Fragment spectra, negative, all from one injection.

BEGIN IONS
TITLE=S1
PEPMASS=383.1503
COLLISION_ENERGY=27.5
59.0124 11
67.0175 9
93.0331 3
108.0203 22
109.0282 18
119.0490 2
121.0282 10
133.0647 17
136.0151 3
147.0805 5
165.0182 4
173.0598 20
178.9971 3
199.1124 3 C14H15O-
217.1230 9 C14H17O2-
222.0676 3
231.1386 7 C15H19O2-
237.0928 4 C16H13O2-
239.0712 10 C15H11O3-
253.0867 4 C16H13O3-
255.1025 21 C16H15O3-
266.0952 2
278.0945 5 C18H14O3-•
321.1497 40 C21H21O3- loss of CH2O3
323.0975 2
339.1601 28 C21H23O4- loss of CO2
368.0916 3
383.1507 100 precursor
END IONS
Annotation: C22H23O6-; most likely C22H24O6 as [M-H]-. No structure assigned.

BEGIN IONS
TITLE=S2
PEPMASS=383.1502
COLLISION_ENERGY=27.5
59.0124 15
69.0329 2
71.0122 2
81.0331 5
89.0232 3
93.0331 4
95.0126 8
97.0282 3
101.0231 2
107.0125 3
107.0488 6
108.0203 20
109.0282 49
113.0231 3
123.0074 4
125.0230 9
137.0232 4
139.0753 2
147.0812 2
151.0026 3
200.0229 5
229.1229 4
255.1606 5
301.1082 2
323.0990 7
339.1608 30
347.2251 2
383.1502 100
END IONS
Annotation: Mass differences fit CO2 to 339.1608. Fragments with one fitting formula: 108.0203 C4H2N3O-. No confident formula. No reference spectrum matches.

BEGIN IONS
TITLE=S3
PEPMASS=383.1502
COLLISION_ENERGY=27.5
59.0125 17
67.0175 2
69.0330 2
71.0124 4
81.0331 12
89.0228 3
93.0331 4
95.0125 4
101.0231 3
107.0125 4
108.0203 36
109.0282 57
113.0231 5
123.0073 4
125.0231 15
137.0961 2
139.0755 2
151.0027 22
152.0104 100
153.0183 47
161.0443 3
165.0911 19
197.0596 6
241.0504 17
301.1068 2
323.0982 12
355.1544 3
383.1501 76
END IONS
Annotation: C22H23O6-; most likely C22H24O6 as [M-H]-. No structure assigned.

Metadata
Species named by the depositors: Ginkgo biloba
Acquired on: Q Exactive
Dataset: Reference metabolome of Ginkgo biloba, several tissues, redundant spectra removed
